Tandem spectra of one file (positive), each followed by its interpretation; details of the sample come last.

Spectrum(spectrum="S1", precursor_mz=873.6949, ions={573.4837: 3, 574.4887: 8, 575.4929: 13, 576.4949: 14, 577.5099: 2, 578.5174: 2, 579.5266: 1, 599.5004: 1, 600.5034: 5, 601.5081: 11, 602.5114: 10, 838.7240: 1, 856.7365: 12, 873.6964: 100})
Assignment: Composition C55H94NaO6+; not identified further. This ion alone may not settle the call. Retention 10.0 min.

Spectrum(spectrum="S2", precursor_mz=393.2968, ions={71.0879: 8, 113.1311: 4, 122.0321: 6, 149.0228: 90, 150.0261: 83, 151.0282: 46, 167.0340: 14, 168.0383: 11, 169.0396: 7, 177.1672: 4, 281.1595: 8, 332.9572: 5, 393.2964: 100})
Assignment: Composition C22H42NaO4+; not identified further. This ion alone may not settle the call. Retention 9.1 min.

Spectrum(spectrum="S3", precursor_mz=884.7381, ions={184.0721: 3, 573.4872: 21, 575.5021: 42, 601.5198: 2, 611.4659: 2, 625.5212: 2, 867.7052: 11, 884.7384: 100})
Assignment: Ion formula probably C55H98NO7+. Retention 9.5 min.
Peak assignments: 573.4872 = C37H65O4+ | 575.5021 = C37H67O4+ | 601.5198 = C39H69O4+ | 611.4659 = C39H63O5+ | 625.5212 = C41H69O4+ | 867.7052 = C55H95O7+ loss of NH3 | 884.7384 = precursor

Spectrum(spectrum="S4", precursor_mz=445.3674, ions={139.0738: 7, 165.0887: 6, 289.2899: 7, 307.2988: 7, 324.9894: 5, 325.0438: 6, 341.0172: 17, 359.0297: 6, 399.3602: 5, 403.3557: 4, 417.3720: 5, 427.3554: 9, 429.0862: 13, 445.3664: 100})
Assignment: Likely siloxane background ion. Retention 11.2 min.

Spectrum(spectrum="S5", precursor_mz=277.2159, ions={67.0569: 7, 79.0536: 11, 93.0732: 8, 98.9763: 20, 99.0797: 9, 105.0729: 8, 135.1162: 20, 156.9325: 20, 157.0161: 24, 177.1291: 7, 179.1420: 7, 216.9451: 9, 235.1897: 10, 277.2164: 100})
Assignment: Ion formula probably C18H29O2+. Retention 9.5 min.

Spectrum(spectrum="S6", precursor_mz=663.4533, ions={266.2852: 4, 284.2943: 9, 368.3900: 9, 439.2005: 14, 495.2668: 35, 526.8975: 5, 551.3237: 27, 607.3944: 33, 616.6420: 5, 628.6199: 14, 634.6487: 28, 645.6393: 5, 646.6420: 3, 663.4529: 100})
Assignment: Composition C42H64O4P+; not identified further. This scan alone may not settle the call. Retention 9.0 min.

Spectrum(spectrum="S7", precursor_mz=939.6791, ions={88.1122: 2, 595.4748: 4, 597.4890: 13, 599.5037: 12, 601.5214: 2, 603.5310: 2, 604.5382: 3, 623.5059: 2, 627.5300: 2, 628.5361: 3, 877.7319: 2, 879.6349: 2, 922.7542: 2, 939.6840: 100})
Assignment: Ion formula probably C59H96KO6+. Retention 9.9 min.
Peak assignments: 595.4748 = C39H63O4+ | 597.4890 = C39H65O4+ | 599.5037 = C39H67O4+ | 601.5214 = C39H69O4+ | 603.5310 = C39H71O4+ | 604.5382 = C39H72O4+• | 623.5059 = C41H67O4+ | 628.5361 = C43H73K+• | 939.6840 = precursor

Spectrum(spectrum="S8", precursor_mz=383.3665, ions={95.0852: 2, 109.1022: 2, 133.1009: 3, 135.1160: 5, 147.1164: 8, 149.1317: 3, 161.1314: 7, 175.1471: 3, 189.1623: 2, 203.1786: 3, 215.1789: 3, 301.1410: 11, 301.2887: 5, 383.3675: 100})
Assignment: Composition C28H47+; not identified further. Class: Steroids and steroid derivatives. Retention 11.1 min.
Peak assignments: 95.0852 = C7H11+ | 133.1009 = C10H13+ | 135.1160 = C10H15+ | 147.1164 = C11H15+ | 149.1317 = C11H17+ | 161.1314 = C12H17+ | 175.1471 = C13H19+ | 189.1623 = C14H21+ | 203.1786 = C15H23+ | 215.1789 = C16H23+ | 301.2887 = C22H37+ loss of C6H10 | 383.3675 = precursor
Chance of each structure: Campesterol, CC(C)C(C)CCC(C)C1CCC2C3CC=C4CC(O)CCC4(C)C3CCC12C as [M+H-H2O]+ (0.06) | C=C1CCC2(C)C(=CCC3C2CCC2(C)C(C(C)CCCC(C)C)CCC32)C1 as [M+H]+ (0.06) | 6alpha-hydroxycampestanol, CC(C)C(C)CCC(C)C1CCC2C3CC(O)C4CC(O)CCC4(C)C3CCC12C as [M+H-2H2O]+ (0.04) | something else (0.84)

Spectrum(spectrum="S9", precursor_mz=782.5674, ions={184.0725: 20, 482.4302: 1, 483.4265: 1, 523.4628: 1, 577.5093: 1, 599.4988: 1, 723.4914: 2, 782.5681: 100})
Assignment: Ion formula probably C42H82NNaO8P+. Retention 9.9 min.
Peak assignments: 482.4302 = C31H57NNaO+ | 723.4914 = C39H73NaO8P+ loss of C3H9N | 782.5681 = precursor

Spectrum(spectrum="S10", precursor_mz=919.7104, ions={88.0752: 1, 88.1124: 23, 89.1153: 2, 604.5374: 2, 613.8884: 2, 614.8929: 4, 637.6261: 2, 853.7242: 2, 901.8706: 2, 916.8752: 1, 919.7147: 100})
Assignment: Ion formula probably C57H100KO6+. This ion alone may not settle the call. Retention 10.3 min.

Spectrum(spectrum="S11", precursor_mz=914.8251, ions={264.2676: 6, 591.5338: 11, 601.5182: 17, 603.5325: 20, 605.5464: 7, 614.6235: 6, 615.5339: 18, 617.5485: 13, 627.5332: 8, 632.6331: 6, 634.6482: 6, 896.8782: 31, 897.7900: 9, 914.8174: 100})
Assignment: Composition C58H108NO6+; not identified further. Class: Glycerolipids. Retention 10.6 min.
Peak assignments: 264.2676 = C18H34N+ | 591.5338 = C38H71O4+ | 601.5182 = C39H69O4+ | 603.5325 = C39H71O4+ | 605.5464 = C39H73O4+ | 614.6235 = C42H80NO+ | 615.5339 = C40H71O4+ | 617.5485 = C40H73O4+ | 627.5332 = C41H71O4+ | 632.6331 = C42H82NO2+ | 634.6482 = C42H84NO2+ | 897.7900 = C58H105O6+ loss of NH3 | 914.8174 = precursor

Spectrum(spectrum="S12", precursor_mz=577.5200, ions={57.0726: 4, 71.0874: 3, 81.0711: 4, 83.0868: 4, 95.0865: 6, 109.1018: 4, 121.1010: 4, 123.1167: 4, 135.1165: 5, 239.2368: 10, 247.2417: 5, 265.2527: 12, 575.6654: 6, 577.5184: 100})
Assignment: Ion formula probably C37H69O4+. Retention 10.6 min.
Peak assignments: 109.1018 = C8H13+ | 121.1010 = C9H13+ | 123.1167 = C9H15+ | 135.1165 = C10H15+ | 239.2368 = C16H31O+ | 247.2417 = C18H31+ | 265.2527 = C18H33O+ | 577.5184 = precursor

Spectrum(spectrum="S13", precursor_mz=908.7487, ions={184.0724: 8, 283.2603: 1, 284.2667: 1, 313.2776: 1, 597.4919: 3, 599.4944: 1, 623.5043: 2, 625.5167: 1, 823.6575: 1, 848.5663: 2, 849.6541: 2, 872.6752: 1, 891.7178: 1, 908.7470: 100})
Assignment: Neutral losses: NH3 to 891.7178. No confident formula. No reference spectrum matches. Retention 9.5 min.

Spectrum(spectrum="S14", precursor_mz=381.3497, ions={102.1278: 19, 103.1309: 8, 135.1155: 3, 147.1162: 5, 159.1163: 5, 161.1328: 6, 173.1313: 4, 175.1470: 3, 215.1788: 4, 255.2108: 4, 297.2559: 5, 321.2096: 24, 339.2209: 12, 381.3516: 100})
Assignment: Fragments with one fitting formula: 161.1328 C12H17+, 159.1163 C12H15+, 147.1162 C11H15+, 102.1278 C6H16N+. No confident formula. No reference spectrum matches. Retention 10.9 min.

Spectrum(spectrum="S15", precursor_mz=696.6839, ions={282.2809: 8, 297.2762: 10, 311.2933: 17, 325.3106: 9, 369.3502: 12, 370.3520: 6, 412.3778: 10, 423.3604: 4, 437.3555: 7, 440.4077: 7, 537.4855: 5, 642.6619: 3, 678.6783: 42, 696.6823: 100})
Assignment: A weak lead: Cer 44:0;O3, C44H89NO4, [M+H]+. Retention 9.1 min.
Peak assignments: 311.2933 = C20H39O2+ | 325.3106 = C21H41O2+ | 369.3502 = C27H45+ | 412.3778 = C25H50NO3+ | 440.4077 = C27H54NO3+ | 678.6783 = C44H88NO3+ loss of H2O | 696.6823 = precursor

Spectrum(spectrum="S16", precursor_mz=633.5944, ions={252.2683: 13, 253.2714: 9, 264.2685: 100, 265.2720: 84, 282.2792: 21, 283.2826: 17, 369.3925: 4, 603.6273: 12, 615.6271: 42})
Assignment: Ion formula probably C43H78NaO+. This ion alone may not settle the call. Much of the strong signal is not assigned to this ion. Retention 8.9 min.

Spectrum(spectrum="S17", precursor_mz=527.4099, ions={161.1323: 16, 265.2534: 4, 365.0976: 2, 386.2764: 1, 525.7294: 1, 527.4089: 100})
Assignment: Ion formula probably C34H55O4+. Retention 9.6 min.
Peak assignments: 161.1323 = C12H17+ | 265.2534 = C18H33O+ | 527.4089 = precursor

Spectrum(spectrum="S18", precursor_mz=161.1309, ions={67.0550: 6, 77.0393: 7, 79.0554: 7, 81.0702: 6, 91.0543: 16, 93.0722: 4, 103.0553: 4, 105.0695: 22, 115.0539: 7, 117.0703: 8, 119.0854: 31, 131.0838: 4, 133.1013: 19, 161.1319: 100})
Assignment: Fragments with one fitting formula: 133.1013 C10H13+, 119.0854 C9H11+, 117.0703 C9H9+, 105.0695 C8H9+, 91.0543 C7H7+, 81.0702 C6H9+, 67.0550 C5H7+. Possible markers: 91.0543 (benzyl or tropylium). No confident formula. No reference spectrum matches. Retention 10.9 min.

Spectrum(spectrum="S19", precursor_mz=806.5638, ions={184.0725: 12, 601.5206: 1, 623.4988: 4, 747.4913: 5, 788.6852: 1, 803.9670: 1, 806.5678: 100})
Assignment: A weak lead: PC 38:6, C46H80NO8P, [M+H]+. This scan alone may not settle the call. Retention 9.1 min.
Peak assignments: 184.0725 = C5H15NO4P+ | 601.5206 = C39H69O4+ | 747.4913 = C43H72O8P+ loss of C3H9N | 806.5678 = precursor

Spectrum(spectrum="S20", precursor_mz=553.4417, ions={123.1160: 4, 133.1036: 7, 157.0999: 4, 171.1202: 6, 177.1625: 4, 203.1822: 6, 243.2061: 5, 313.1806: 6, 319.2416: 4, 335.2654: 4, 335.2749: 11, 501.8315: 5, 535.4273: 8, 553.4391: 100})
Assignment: Ion formula probably C40H57O+. Retention 8.8 min.

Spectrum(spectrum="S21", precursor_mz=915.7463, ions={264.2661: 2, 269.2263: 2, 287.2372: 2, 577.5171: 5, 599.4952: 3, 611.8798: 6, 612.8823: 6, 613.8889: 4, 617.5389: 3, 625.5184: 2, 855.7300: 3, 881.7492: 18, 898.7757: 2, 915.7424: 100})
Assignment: Ion formula probably C60H99O6+. Retention 10.3 min.

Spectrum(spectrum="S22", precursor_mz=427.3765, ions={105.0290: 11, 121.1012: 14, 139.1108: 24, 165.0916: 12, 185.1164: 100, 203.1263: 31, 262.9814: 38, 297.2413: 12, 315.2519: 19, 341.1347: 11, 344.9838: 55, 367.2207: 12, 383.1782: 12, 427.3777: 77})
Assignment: Ion C26H51O4+, likely [M+H]+ of C26H50O4; structure open. Class: Fatty Acyls. Retention 11.9 min.
Peak assignments: 121.1012 = C9H13+ | 139.1108 = C9H15O+ | 165.0916 = C10H13O2+ | 185.1164 = C10H17O3+ | 203.1263 = C10H19O4+ | 297.2413 = C18H33O3+ | 315.2519 = C18H35O4+ | 427.3777 = precursor
Chance of each structure for C26H50O4 [M+H]+: Dioctyl sebacate, CCCCCCCCOC(=O)CCCCCCCCC(=O)OCCCCCCCC (0.30) | bis (2ethylhexyl) sebacate, CCCCC(CC)COC(=O)CCCCCCCCC(=O)OCC(CC)CCCC (0.16) | something else (0.54)

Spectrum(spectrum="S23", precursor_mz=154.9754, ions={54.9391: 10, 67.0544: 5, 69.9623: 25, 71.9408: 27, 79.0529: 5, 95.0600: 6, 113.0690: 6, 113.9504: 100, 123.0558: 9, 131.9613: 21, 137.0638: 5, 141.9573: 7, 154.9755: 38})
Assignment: Likely inorganic or metal-containing ion. Retention 11.9 min.

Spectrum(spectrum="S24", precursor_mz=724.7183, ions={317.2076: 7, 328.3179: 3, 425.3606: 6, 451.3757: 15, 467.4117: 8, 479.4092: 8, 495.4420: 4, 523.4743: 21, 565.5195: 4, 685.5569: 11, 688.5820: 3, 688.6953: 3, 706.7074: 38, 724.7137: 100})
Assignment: Ion C46H94NO4+, likely [M+H]+ of C46H93NO4; structure open. Retention 9.4 min.

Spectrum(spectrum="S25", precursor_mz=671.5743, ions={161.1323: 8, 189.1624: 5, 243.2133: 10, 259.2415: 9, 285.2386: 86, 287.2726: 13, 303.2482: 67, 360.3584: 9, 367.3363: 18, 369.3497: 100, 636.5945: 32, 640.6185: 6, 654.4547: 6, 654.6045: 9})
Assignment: Composition C47H75O2+; not identified further. This scan alone may not settle the call. Retention 9.3 min.

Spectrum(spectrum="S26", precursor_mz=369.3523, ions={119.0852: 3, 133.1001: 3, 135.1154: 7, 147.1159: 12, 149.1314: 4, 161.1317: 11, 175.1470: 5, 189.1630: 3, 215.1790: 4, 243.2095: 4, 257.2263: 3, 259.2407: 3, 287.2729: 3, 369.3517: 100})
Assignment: [M+H-H2O]+ of C27H46O; a weak lead is Cholesterol, CC(C)CCCC(C)C1CCC2C3CC=C4CC(O)CCC4(C)C3CCC12C or something close to it. Retention 10.4 min.
Peak assignments: 119.0852 = C9H11+ | 133.1001 = C10H13+ | 147.1159 = C11H15+ | 149.1314 = C11H17+ | 161.1317 = C12H17+ | 175.1470 = C13H19+ | 189.1630 = C14H21+ | 215.1790 = C16H23+ | 243.2095 = C18H27+ | 257.2263 = C19H29+ | 259.2407 = C19H31+ | 287.2729 = C21H35+ loss of C6H10 | 369.3517 = precursor
Chance of each structure for C27H46O [M+H-H2O]+: Cholesterol, CC(C)CCCC(C)C1CCC2C3CC=C4CC(O)CCC4(C)C3CCC12C (0.38) | something else (0.62)

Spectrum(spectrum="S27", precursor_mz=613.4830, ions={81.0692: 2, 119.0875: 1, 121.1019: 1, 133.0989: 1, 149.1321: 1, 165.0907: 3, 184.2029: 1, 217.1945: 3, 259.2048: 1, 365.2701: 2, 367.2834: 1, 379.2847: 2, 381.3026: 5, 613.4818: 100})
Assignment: Ion formula probably C39H65O5+. Retention 9.8 min.
Peak assignments: 81.0692 = C6H9+ | 121.1019 = C9H13+ | 149.1321 = C11H17+ | 165.0907 = C10H13O2+ | 217.1945 = C16H25+ | 259.2048 = C18H27O+ | 365.2701 = C22H37O4+ | 367.2834 = C22H39O4+ | 379.2847 = C23H39O4+ | 613.4818 = precursor

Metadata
Preparation in this study: Serum lipid extraction.
This injection: method: LC-QTOF positive mode; run type: pooled QC
Study: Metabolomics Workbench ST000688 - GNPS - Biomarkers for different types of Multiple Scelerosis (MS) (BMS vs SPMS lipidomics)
